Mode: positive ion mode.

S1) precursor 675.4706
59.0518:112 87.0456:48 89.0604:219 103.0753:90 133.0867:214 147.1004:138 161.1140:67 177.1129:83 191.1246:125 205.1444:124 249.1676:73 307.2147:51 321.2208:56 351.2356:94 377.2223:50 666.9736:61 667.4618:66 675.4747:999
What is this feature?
By mass alone: 89.0604 C4H9O2+, 87.0456 C4H7O2+. Formula: undetermined. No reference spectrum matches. Retention time: 6.0 min.

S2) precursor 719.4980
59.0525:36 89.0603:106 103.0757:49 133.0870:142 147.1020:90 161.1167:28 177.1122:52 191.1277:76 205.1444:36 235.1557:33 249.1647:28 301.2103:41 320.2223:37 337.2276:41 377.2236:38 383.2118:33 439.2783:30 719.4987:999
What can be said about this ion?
By mass alone: 89.0603 C4H9O2+. Formula: undetermined. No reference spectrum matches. Retention time: 6.0 min.

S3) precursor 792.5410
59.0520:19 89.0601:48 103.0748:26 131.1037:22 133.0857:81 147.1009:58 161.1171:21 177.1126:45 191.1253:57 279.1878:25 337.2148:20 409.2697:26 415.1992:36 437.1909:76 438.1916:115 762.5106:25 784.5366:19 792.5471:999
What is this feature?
By mass alone: 89.0601 C4H9O2+. Formula: undetermined. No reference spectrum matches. Retention time: 6.0 min.

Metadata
Source: Homo sapiens
Acquired on: Q-Tof Premier
Study design: Serum metabolomics of human samples analysed by LC-MS on a Q-Tof Premier.
Method: Q-Tof Premier
Material: serum
Study: serum metabolomics
